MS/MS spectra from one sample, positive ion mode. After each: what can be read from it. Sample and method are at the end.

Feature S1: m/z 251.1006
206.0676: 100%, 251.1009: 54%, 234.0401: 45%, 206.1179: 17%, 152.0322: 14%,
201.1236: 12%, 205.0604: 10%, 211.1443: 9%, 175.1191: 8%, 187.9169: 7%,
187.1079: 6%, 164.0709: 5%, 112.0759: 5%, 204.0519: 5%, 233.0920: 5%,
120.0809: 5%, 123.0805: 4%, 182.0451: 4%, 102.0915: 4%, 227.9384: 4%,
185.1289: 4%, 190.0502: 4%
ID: Best ion formula, uncertain: C10H16N2NaO4+. A better scan would help confirm this. RT = 1.0 min

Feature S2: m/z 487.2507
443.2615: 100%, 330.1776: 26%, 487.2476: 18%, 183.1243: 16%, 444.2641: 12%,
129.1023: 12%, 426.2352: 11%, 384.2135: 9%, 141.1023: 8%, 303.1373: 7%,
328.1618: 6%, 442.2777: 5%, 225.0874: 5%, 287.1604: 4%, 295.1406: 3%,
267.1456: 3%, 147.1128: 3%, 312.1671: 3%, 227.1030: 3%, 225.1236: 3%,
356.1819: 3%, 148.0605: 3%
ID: Neutral losses: CO2 to 443.2615. By mass alone: 141.1023 C7H13N2O+, 129.1023 C6H13N2O+. Formula: undetermined. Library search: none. RT = 1.0 min

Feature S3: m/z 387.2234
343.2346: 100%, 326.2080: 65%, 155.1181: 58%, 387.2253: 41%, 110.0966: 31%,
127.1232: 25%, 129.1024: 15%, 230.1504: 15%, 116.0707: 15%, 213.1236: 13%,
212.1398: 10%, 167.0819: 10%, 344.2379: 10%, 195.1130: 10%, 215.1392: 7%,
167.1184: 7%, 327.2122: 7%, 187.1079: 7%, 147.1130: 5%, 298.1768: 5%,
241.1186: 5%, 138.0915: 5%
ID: C17H31N4O6+; most likely C17H30N4O6 as [M+H]+. No structure assigned. A better scan would help confirm this. Estimated probability 0.84. RT = 1.0 min.
Peak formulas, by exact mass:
- m/z 387.2253 precursor
- m/z 343.2346 C16H31N4O4+ (CO2 lost)
- m/z 326.2080 C16H28N3O4+ (CH3NO2 lost)
- m/z 298.1768 C14H24N3O4+ (C3H7NO2 lost)
- m/z 241.1186 C11H17N2O4+ (C6H14N2O2 lost)
- m/z 230.1504 C10H20N3O3+ (C7H11NO3 lost)
- m/z 215.1392 C10H19N2O3+ (C7H12N2O3 lost)
- m/z 213.1236 C10H17N2O3+ (C7H14N2O3 lost)
- m/z 212.1398 C10H18N3O2+ (C7H13NO4 lost)
- m/z 195.1130 C10H15N2O2+ (C7H16N2O4 lost)
- m/z 187.1079 C8H15N2O3+
- m/z 167.1184 C9H15N2O+
- m/z 167.0819 C8H11N2O2+
- m/z 155.1181 C8H15N2O+
- m/z 147.1130 C6H15N2O2+
- m/z 138.0915 C8H12NO+
- m/z 129.1024 C6H13N2O+
- m/z 127.1232 C7H15N2+
- m/z 116.0707 C5H10NO2+
- m/z 110.0966 C7H12N+

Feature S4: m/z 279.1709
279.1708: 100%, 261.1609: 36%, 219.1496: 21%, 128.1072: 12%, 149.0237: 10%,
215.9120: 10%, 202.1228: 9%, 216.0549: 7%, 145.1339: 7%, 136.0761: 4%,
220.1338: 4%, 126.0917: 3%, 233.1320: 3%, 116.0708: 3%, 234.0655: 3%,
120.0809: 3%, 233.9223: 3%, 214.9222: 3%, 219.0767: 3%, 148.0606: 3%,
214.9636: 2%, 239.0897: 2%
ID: C15H23N2O3+; most likely C15H22N2O3 as [M+H]+. No structure assigned. Estimated probability 0.77. RT = 1.1 min.
Peak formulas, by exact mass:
- m/z 279.1708 precursor
- m/z 261.1609 C15H21N2O2+ (H2O lost)
- m/z 220.1338 C13H18NO2+ (C2H5NO lost)
- m/z 219.1496 C13H19N2O+ (C2H4O2 lost)
- m/z 202.1228 C13H16NO+ (C2H7NO2 lost)
- m/z 149.0237 C8H5O3+ (C7H18N2 lost)
- m/z 145.1339 C7H17N2O+ (C8H6O2 lost)
- m/z 136.0761 C8H10NO+ (C7H13NO2 lost)
- m/z 128.1072 C7H14NO+ (C8H9NO2 lost)
- m/z 126.0917 C7H12NO+ (C8H11NO2 lost)
- m/z 120.0809 C8H10N+ (C7H13NO3 lost)
- m/z 116.0708 C5H10NO2+ (C10H13NO lost)

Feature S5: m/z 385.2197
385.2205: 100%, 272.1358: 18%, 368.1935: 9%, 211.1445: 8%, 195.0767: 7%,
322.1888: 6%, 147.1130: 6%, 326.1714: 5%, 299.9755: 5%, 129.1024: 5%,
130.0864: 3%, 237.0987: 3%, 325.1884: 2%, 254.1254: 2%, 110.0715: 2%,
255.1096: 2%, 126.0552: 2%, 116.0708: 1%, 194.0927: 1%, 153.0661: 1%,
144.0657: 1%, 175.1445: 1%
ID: Neutral losses: NH3 to 368.1935. Ranked ion formulas (unconfirmed): C16H29N6O5+ (84% of fragment height). The first would be C16H28N6O5 as [M+H]+. If C16H29N6O5+: fragments: 368.1935 C16H26N5O5+, 326.1714 C15H24N3O5+, 272.1358 C10H18N5O4+, 255.1096 C10H15N4O4+, 254.1254 C10H16N5O3+, 237.0987 C10H13N4O3+, 211.1445 C11H19N2O2+, 195.0767 C9H11N2O3+, 194.0927 C9H12N3O2+, 175.1445 C8H19N2O2+, 153.0661 C7H9N2O2+, 147.1130 C6H15N2O2+, 144.0657 C6H10NO3+, 130.0864 C6H12NO2+, 129.1024 C6H13N2O+, 126.0552 C6H8NO2+, 116.0708 C5H10NO2+, 110.0715 C5H8N3+. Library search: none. RT = 1.2 min

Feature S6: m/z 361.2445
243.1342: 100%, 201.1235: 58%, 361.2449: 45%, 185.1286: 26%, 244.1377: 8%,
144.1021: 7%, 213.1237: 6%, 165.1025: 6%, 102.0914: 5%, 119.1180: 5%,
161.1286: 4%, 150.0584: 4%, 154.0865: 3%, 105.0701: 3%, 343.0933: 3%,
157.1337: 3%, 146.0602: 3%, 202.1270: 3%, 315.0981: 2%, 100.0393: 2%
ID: Tentatively CC(=O)N(O)CCCCCNC(=O)CCC(=O)N(O)CCCCCN (C16H32N4O5, [M+H]+). Estimated probability 0.62. RT = 1.3 min.
Structure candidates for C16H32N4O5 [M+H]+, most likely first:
- CC(=O)N(O)CCCCCNC(=O)CCC(=O)N(O)CCCCCN, p=0.62
- none of these, p=0.38
Peak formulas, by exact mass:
- m/z 361.2449 precursor
- m/z 243.1342 C11H19N2O4+ (C5H14N2O lost)
- m/z 213.1237 C10H17N2O3+ (C6H16N2O2 lost)
- m/z 201.1235 C9H17N2O3+ (C7H16N2O2 lost)
- m/z 185.1286 C9H17N2O2+ (C7H16N2O3 lost)
- m/z 165.1025 C9H13N2O+ (C7H20N2O4 lost)
- m/z 144.1021 C7H14NO2+
- m/z 119.1180 C5H15N2O+
- m/z 102.0914 C5H12NO+

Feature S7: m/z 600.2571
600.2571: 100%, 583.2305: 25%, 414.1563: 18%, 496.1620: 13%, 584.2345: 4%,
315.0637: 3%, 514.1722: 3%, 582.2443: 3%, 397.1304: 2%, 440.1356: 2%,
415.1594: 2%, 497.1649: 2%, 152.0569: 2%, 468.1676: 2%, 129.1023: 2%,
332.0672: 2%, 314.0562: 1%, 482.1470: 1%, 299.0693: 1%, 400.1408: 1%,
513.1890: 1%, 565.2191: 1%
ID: Neutral losses: NH3 to 583.2305. Ranked ion formulas (unconfirmed): C28H35FN7O7+ (90% of fragment height); C31H34N7O6+ (87% of fragment height). The first would be C28H34FN7O7 as [M+H]+. If C28H35FN7O7+: fragment formulas: 583.2305 C28H32FN6O7+, 514.1722 C24H25FN5O7+, 513.1890 C24H26FN6O6+, 496.1620 C24H23FN5O6+, 482.1470 C23H21FN5O6+, 440.1356 C21H19FN5O5+, 400.1408 C19H19FN5O4+, 397.1304 C20H18FN4O4+, 299.0693 C13H8FN6O2+, 152.0569 C5H6N5O+, 129.1023 C6H13N2O+. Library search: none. RT = 1.4 min

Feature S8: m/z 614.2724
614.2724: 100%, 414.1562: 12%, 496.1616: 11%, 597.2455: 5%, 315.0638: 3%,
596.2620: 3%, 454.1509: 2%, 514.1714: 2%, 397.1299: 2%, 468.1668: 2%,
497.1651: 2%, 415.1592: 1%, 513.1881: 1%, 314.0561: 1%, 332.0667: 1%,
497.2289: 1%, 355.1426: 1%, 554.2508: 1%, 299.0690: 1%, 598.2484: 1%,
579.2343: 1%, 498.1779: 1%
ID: Neutral losses: NH3 to 597.2455, H2O to 596.2620. Formula: undetermined. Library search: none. RT = 1.4 min

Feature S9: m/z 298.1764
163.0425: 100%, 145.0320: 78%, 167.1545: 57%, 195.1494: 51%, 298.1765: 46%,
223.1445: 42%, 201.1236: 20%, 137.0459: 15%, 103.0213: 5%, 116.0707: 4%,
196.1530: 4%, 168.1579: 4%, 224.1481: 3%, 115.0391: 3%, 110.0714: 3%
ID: Best ion formula, uncertain: C14H24N3O4+. A better scan would help confirm this. Estimated probability 0.74. RT = 1.4 min.
Peak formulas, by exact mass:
- m/z 298.1765 precursor
- m/z 223.1445 C12H19N2O2+ (C2H5NO2 lost)
- m/z 201.1236 C9H17N2O3+ (C5H7NO lost)
- m/z 195.1494 C11H19N2O+ (C3H5NO3 lost)
- m/z 167.1545 C10H19N2+ (C4H5NO4 lost)
- m/z 116.0707 C5H10NO2+ (C9H14N2O2 lost)

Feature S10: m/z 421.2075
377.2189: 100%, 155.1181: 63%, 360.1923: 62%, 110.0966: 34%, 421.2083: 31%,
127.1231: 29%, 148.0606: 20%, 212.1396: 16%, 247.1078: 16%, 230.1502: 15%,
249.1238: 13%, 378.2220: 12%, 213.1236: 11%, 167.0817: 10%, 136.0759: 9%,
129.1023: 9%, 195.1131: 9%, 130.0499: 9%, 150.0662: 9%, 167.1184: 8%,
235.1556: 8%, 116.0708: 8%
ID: Neutral losses: CO2 to 377.2189. By mass alone: 167.1184 C9H15N2O+, 167.0817 C8H11N2O2+, 155.1181 C8H15N2O+, 148.0606 C5H10NO4+, 136.0759 C8H10NO+, 130.0499 C5H8NO3+, 129.1023 C6H13N2O+, 127.1231 C7H15N2+, 116.0708 C5H10NO2+, 110.0966 C7H12N+. Formula: undetermined. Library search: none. RT = 1.5 min

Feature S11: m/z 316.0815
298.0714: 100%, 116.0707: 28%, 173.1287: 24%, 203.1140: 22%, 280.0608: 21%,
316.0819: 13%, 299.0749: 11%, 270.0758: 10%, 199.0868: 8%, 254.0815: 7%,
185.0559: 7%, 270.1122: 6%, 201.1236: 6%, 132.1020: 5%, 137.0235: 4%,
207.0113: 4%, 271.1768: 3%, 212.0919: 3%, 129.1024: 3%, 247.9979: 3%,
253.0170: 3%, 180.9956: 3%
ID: C16H14NO6+; most likely C16H13NO6 as [M+H]+. No structure assigned. Estimated probability 0.77. RT = 1.5 min.
Peak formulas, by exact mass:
- m/z 316.0819 precursor
- m/z 298.0714 C16H12NO5+ (H2O lost)
- m/z 280.0608 C16H10NO4+ (2 H2O lost)
- m/z 270.0758 C15H12NO4+ (CH2O2 lost)
- m/z 254.0815 C15H12NO3+ (CH2O3 lost)

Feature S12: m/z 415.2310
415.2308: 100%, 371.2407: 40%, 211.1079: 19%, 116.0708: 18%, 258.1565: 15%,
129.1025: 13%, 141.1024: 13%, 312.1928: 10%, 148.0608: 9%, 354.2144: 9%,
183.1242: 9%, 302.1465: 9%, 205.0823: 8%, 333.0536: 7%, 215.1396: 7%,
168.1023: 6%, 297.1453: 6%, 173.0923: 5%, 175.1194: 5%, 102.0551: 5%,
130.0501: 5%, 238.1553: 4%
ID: Neutral losses: CO2 to 371.2407. By mass alone: 173.0923 C7H13N2O3+, 168.1023 C9H14NO2+, 148.0608 C5H10NO4+, 141.1024 C7H13N2O+, 130.0501 C5H8NO3+, 129.1025 C6H13N2O+, 116.0708 C5H10NO2+, 102.0551 C4H8NO2+. Ranked ion formulas (unconfirmed): C17H31N6O6+ (96% of fragment height). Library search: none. RT = 1.5 min

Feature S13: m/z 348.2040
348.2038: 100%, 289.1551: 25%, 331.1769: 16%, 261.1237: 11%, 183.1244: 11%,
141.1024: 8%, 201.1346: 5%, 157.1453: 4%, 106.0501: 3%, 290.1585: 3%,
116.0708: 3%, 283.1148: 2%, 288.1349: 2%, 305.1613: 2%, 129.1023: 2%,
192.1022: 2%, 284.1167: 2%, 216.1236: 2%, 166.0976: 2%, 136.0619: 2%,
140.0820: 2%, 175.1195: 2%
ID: Neutral losses: NH3 to 331.1769. Ranked ion formulas (unconfirmed): C17H26N5O3+ (86% of fragment height). The first would be C17H25N5O3 as [M+H]+. If C17H26N5O3+: assigned ions: 331.1769 C17H23N4O3+, 305.1613 C15H21N4O3+, 289.1551 C16H21N2O3+, 288.1349 C15H18N3O3+, 261.1237 C14H17N2O3+, 216.1236 C11H14N5+, 201.1346 C8H17N4O2+, 192.1022 C11H14NO2+, 183.1244 C8H15N4O+, 175.1195 C6H15N4O2+, 166.0976 C8H12N3O+, 157.1453 C7H17N4+, 141.1024 C7H13N2O+, 140.0820 C6H10N3O+, 136.0619 C5H6N5+, 129.1023 C6H13N2O+, 116.0708 C5H10NO2+, 106.0501 C3H8NO3+. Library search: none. RT = 1.5 min

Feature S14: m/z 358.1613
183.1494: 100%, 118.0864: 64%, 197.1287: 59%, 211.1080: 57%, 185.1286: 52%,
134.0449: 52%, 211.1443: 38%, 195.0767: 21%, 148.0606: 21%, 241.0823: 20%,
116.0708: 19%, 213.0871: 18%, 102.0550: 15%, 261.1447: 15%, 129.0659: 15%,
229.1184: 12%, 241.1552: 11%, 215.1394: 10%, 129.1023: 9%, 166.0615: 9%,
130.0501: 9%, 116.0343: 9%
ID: C15H24N3O7+; most likely C15H23N3O7 as [M+H]+. No structure assigned. A better scan would help confirm this. Estimated probability 0.77. RT = 1.5 min.
Peak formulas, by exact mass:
- m/z 261.1447 C11H21N2O5+ (C4H3NO2 lost)
- m/z 241.1552 C12H21N2O3+ (C3H3NO4 lost)
- m/z 241.0823 C10H13N2O5+ (C5H11NO2 lost)
- m/z 229.1184 C10H17N2O4+ (C5H7NO3 lost)
- m/z 215.1394 C10H19N2O3+ (C5H5NO4 lost)
- m/z 213.0871 C9H13N2O4+ (C6H11NO3 lost)
- m/z 211.1443 C11H19N2O2+ (C4H5NO5 lost)
- m/z 211.1080 C10H15N2O3+ (C5H9NO4 lost)
- m/z 197.1287 C10H17N2O2+ (C5H7NO5 lost)
- m/z 195.0767 C9H11N2O3+ (C6H13NO4 lost)
- m/z 185.1286 C9H17N2O2+ (C6H7NO5 lost)
- m/z 183.1494 C10H19N2O+ (C5H5NO6 lost)
- m/z 166.0615 C7H8N3O2+ (C8H16O5 lost)
- m/z 148.0606 C5H10NO4+
- m/z 134.0449 C4H8NO4+
- m/z 130.0501 C5H8NO3+
- m/z 129.1023 C6H13N2O+
- m/z 129.0659 C5H9N2O2+
- m/z 118.0864 C5H12NO2+
- m/z 116.0708 C5H10NO2+
- m/z 116.0343 C4H6NO3+
- m/z 102.0550 C4H8NO2+

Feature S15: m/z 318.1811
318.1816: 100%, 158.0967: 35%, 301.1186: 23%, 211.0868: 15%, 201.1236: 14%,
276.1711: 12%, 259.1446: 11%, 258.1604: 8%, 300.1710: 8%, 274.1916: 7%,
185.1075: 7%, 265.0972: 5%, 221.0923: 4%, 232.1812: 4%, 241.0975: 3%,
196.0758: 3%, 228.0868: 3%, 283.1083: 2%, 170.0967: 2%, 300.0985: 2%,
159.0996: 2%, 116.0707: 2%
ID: Best ion formula, uncertain: C17H24N3O3+. Estimated probability 0.51. RT = 1.5 min.
Peak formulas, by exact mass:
- m/z 318.1816 precursor
- m/z 300.1710 C17H22N3O2+ (H2O lost)
- m/z 276.1711 C15H22N3O2+ (C2H2O lost)
- m/z 274.1916 C16H24N3O+ (CO2 lost)
- m/z 259.1446 C15H19N2O2+ (C2H5NO lost)
- m/z 258.1604 C15H20N3O+ (C2H4O2 lost)
- m/z 241.0975 C14H13N2O2+ (C3H11NO lost)
- m/z 232.1812 C14H22N3+ (C3H2O3 lost)
- m/z 221.0923 C11H13N2O3+ (C6H11N lost)
- m/z 201.1236 C9H17N2O3+ (C8H7N lost)
- m/z 185.1075 C12H13N2+ (C5H11NO3 lost)
- m/z 170.0967 C12H12N+ (C5H12N2O3 lost)
- m/z 158.0967 C11H12N+ (C6H12N2O3 lost)
- m/z 116.0707 C5H10NO2+

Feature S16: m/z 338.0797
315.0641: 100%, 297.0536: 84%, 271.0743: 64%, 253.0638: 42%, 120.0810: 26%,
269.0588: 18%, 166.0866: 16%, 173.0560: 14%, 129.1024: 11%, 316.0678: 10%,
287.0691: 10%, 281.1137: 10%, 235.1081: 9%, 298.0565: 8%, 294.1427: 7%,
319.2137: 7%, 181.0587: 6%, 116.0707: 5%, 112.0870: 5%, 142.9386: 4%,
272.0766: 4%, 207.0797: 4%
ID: By mass alone: 173.0560 C6H9N2O4+, 166.0866 C9H12NO2+, 129.1024 C6H13N2O+, 120.0810 C8H10N+, 116.0707 C5H10NO2+, 112.0870 C5H10N3+. Possible markers: 120.0810 (phenylalanine immonium). Formula: undetermined. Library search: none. RT = 1.5 min

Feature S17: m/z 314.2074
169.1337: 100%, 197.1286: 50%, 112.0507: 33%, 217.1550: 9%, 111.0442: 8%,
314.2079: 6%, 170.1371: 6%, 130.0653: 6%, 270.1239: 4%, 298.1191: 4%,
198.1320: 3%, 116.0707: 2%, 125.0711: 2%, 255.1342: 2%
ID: Likely Pro-Val-Val, CC(C)C(NC(=O)C(NC(=O)C1CCCN1)C(C)C)C(=O)O or a close isomer (C15H27N3O4, [M+H]+). Estimated probability 0.76. RT = 1.6 min.
Structure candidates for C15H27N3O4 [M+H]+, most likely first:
- Pro-Val-Val, CC(C)C(NC(=O)C(NC(=O)C1CCCN1)C(C)C)C(=O)O, p=0.76
- none of these, p=0.24
Peak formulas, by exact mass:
- m/z 314.2079 precursor
- m/z 217.1550 C10H21N2O3+ (C5H7NO lost)
- m/z 197.1286 C10H17N2O2+ (C5H11NO2 lost)
- m/z 169.1337 C9H17N2O+ (C6H11NO3 lost)
- m/z 130.0653 C9H8N+ (C6H20N2O4 lost)
- m/z 112.0507 C4H6N3O+
- m/z 111.0442 C6H7O2+

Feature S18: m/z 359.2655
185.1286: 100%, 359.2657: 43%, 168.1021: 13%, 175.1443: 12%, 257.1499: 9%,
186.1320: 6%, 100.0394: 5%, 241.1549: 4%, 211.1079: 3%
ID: Best ion formula, uncertain: C17H35N4O4+. Estimated probability 0.53. RT = 1.6 min.
Peak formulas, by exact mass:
- m/z 359.2657 precursor
- m/z 257.1499 C12H21N2O4+ (C5H14N2 lost)
- m/z 185.1286 C9H17N2O2+ (C8H18N2O2 lost)
- m/z 175.1443 C8H19N2O2+ (C9H16N2O2 lost)
- m/z 168.1021 C9H14NO2+ (C8H21N3O2 lost)
- m/z 100.0394 C4H6NO2+

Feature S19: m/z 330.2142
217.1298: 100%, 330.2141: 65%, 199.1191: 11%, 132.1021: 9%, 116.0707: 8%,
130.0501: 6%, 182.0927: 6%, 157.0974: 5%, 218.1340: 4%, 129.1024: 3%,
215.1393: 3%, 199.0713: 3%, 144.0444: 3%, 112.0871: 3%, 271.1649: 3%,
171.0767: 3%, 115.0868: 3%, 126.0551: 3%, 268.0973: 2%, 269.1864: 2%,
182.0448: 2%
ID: Best ion formula, uncertain: C14H28N5O4+. Estimated probability 0.77. RT = 1.6 min.
Peak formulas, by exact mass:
- m/z 330.2141 precursor
- m/z 217.1298 C8H17N4O3+ (C6H11NO lost)
- m/z 199.1191 C8H15N4O2+ (C6H13NO2 lost)
- m/z 182.0927 C8H12N3O2+ (C6H16N2O2 lost)
- m/z 157.0974 C7H13N2O2+ (C7H15N3O2 lost)
- m/z 132.1021 C6H14NO2+ (C8H14N4O2 lost)
- m/z 130.0501 C5H8NO3+
- m/z 116.0707 C5H10NO2+

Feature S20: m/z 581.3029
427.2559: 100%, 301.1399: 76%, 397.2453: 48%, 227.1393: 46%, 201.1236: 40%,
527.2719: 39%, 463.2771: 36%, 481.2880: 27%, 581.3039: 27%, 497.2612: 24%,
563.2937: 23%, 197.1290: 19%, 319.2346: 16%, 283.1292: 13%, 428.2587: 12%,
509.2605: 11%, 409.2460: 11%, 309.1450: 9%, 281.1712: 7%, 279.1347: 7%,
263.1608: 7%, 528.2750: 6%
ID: C24H45N4O12+; most likely C24H44N4O12 as [M+H]+. No structure assigned. Estimated probability 0.87. RT = 1.6 min.
Structure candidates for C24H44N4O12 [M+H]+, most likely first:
- O=C(O)CCC(=O)N(O)CCCCCNC(=O)CCC(=O)N(O)CCCCCNCC1(O)OC(CO)C(O)C1O (in silico), p=0.16
- none of these, p=0.84
Peak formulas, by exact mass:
- m/z 581.3039 precursor
- m/z 563.2937 C24H43N4O11+ (H2O lost)
- m/z 527.2719 C24H39N4O9+ (3 H2O lost)
- m/z 481.2880 C20H41N4O9+ (C4H4O3 lost)
- m/z 463.2771 C20H39N4O8+ (C4H6O4 lost)
- m/z 427.2559 C20H35N4O6+ (C4H10O6 lost)
- m/z 409.2460 C22H35NO6+•
- m/z 397.2453 C19H33N4O5+ (C5H12O7 lost)
- m/z 319.2346 C14H31N4O4+
- m/z 309.1450 C15H21N2O5+
- m/z 301.1399 C13H21N2O6+
- m/z 283.1292 C13H19N2O5+
- m/z 281.1712 C11H25N2O6+
- m/z 279.1347 C14H19N2O4+
- m/z 263.1608 C11H23N2O5+
- m/z 227.1393 C11H19N2O3+
- m/z 201.1236 C9H17N2O3+
- m/z 197.1290 C10H17N2O2+

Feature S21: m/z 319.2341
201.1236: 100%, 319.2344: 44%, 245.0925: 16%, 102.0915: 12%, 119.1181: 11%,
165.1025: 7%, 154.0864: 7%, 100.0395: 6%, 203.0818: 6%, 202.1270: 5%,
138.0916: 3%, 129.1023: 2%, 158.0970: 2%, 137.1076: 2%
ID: Best ion formula, uncertain: C14H31N4O4+. May be an in-source fragment. Estimated probability 0.57. RT = 1.6 min.
Peak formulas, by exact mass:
- m/z 319.2344 precursor
- m/z 201.1236 C9H17N2O3+ (C5H14N2O lost)
- m/z 165.1025 C9H13N2O+ (C5H18N2O3 lost)
- m/z 154.0864 C8H12NO2+ (C6H19N3O2 lost)
- m/z 119.1181 C5H15N2O+
- m/z 102.0915 C5H12NO+
- m/z 100.0395 C4H6NO2+

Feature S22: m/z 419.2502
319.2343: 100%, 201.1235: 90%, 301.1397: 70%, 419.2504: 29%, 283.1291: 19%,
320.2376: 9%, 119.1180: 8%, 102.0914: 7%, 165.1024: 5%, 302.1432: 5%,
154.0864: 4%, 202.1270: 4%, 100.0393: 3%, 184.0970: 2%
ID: Tentatively bisucaberin B, NCCCCCN(O)C(=O)CCC(=O)NCCCCCN(O)C(=O)CCC(=O)O (C18H34N4O7, [M+H]+). Estimated probability 0.60. RT = 1.6 min.
Structure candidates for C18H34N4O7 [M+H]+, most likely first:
- bisucaberin B, NCCCCCN(O)C(=O)CCC(=O)NCCCCCN(O)C(=O)CCC(=O)O, p=0.60
- none of these, p=0.40
Peak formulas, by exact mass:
- m/z 419.2504 precursor
- m/z 319.2343 C14H31N4O4+ (C4H4O3 lost)
- m/z 301.1397 C13H21N2O6+ (C5H14N2O lost)
- m/z 201.1235 C9H17N2O3+
- m/z 165.1024 C9H13N2O+
- m/z 154.0864 C8H12NO2+
- m/z 119.1180 C5H15N2O+
- m/z 102.0914 C5H12NO+

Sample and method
Source: Flavobacterium sp. CF108
Mass spectrometer: Q Exactive
Study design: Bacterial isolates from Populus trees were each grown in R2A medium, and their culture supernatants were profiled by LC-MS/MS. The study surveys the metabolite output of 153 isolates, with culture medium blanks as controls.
Strain: Flavobacterium sp. CF108
Medium: R2A
Material: culture supernatant
Extract: methanol-water (1:1)
Method: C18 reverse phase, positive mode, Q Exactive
Dataset: Populus trees 153 microbial isolates
